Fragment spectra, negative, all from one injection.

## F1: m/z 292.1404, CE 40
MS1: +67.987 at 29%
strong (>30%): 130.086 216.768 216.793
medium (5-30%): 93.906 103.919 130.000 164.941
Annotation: Ion formula C12H22NO7-; adduct and structure open. This scan alone may not settle the call. Much of the strong signal is not assigned to this ion. It comes off at 3.5 min.

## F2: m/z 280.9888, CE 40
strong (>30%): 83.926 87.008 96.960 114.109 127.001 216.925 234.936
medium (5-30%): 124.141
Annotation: Reads as inorganic or metal-containing ion. This scan alone may not settle the call. The spectrum may be mixed. It comes off at 3.4 min.

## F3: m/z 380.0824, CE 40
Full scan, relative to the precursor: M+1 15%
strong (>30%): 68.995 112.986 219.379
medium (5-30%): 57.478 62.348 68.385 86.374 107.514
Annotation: Ion formula C12H13F3N5O6-; adduct and structure open. Another ion of the same compound would help confirm this. Much of the strong signal is not assigned to this ion. It comes off at 3.4 min.

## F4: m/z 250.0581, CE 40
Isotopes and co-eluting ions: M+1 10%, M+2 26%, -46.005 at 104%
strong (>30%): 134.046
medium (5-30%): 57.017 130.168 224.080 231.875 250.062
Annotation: Ion formula probably C9H8N5O4-. It comes off at 3.5 min.

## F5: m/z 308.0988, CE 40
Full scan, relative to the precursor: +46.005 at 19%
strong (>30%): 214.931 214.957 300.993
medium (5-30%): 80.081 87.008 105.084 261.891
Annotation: Ion formula probably C11H18NO9-. This scan alone may not settle the call. Much of the strong signal is not assigned to this ion. It comes off at 3.4 min.

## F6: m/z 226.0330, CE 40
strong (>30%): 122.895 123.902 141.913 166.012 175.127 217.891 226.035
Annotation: Reads as inorganic or metal-containing ion. The spectrum may be mixed. It comes off at 3.5 min.

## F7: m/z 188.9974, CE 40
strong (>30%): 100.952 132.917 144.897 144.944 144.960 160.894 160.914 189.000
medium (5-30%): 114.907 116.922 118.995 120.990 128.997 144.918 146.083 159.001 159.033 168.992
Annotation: Reads as inorganic or metal-containing ion. The spectrum may be mixed. It comes off at 3.4 min.

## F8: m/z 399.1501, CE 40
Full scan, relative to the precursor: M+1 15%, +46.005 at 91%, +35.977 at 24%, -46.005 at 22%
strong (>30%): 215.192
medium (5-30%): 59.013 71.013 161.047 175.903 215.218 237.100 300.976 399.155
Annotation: Ion formula C15H27O12-; adduct and structure open. This scan alone may not settle the call. Much of the strong signal is not assigned to this ion. It comes off at 3.5 min.

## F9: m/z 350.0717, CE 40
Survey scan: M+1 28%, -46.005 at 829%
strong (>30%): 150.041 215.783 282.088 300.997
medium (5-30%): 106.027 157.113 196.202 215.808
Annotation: Ion formula probably C11H13N5NaO7-. Another ion of the same compound would help confirm this. Much of the strong signal is not assigned to this ion. It comes off at 3.4 min.

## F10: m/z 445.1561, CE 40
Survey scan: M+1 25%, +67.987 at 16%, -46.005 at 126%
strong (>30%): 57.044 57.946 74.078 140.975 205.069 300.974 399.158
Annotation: Ion formula probably C16H29O14-. Another ion of the same compound would help confirm this. Much of the strong signal is not assigned to this ion. It comes off at 3.4 min.

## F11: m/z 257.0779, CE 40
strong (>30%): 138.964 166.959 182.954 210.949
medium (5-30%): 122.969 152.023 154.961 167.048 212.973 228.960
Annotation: Reads as inorganic or metal-containing ion. The spectrum may be mixed. It comes off at 3.4 min.

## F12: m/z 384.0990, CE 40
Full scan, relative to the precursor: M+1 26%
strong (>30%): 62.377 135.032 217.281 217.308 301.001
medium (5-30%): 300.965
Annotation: Ion formula probably C14H18N5O6S-. This scan alone may not settle the call. Much of the strong signal is not assigned to this ion. It comes off at 3.4 min.

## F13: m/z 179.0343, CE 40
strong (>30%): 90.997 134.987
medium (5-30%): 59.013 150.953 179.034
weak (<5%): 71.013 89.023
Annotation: Ion formula probably C9H7O4-. Another ion of the same compound would help confirm this. Much of the strong signal is not assigned to this ion. The spectrum may be mixed. It comes off at 3.5 min.

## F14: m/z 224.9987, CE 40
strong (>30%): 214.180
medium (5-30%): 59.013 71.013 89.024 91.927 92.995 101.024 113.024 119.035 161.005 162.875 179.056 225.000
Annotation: Unassigned. The spectrum may be mixed. It comes off at 3.4 min.

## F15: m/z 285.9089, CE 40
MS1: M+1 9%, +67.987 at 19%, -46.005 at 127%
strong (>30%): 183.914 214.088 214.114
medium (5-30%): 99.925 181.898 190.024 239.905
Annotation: Reads as inorganic or metal-containing ion. This scan alone may not settle the call. It comes off at 3.4 min.

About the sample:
Source: Triticum aestivum
Acquired on: Thermo Q Exactive HF-X Orbitrap
Material: grain
Extract: 80% methanol
Method: negative polarity, C18
Strain: Zhoumai 22
Run details: sample source: wheat grains; cultivar: ZM22
Title: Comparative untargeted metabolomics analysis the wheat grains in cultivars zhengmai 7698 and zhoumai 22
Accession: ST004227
